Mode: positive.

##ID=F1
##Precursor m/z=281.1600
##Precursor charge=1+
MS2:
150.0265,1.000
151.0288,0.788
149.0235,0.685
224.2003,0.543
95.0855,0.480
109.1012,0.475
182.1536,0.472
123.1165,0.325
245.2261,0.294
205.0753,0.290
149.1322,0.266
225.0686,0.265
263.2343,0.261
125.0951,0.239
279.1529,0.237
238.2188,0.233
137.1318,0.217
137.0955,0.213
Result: Small ions: 137.1318 C10H17+. Elutes at 882 s.

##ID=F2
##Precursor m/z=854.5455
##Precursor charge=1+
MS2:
103.0389,1.000 C4H7O3+
277.2162,0.227 C18H29O2+
233.1898,0.199 C16H25O+
147.0651,0.084 C6H11O4+
121.0647,0.068 C8H9O+
147.0803,0.061 C10H11O+
165.0908,0.059 C10H13O2+
133.0859,0.055 C6H13O3+
235.1176,0.034
Result: Tentatively CCCCCCCCc1ccc(OCCOCCOCCOCCOCCOCCOCCOCCOCCOCCOCCOCCOCCOCC(=O)O)cc1 or a related isomer (C42H76O16, [M+NH4]+). (p = 0.51). Elutes at 883 s.
Structure candidates for C42H76O16 [M+NH4]+, most likely first: CCCCCCCCc1ccc(OCCOCCOCCOCCOCCOCCOCCOCCOCCOCCOCCOCCOCCOCC(=O)O)cc1 30%; CC(C)(C)CC(C)(C)c1ccc(OCCOCCOCCOCCOCCOCCOCCOCCOCCOCCOCCOCCOCCOCC(=O)O)cc1 (in silico) 12%; none of these 58%

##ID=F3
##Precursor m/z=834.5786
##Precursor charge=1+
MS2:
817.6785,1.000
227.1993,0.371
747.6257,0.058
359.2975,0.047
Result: Best ion formula, uncertain: C40H84NO16+. A better scan would help confirm this. Some main peaks are unassigned, so the spectrum may be mixed. Elutes at 894 s.

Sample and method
Organism: Homo sapiens
Acquired on: LTQ Orbitrap Velos
Study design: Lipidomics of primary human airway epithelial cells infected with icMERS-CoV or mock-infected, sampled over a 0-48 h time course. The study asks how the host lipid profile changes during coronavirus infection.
This injection: treatment: icMERS-CoV infection; material: primary human airway epithelial cells; method: lipidomics LC-MS/MS positive mode, HSS T3 column, LTQ Orbitrap Velos; time: 0 h
Study: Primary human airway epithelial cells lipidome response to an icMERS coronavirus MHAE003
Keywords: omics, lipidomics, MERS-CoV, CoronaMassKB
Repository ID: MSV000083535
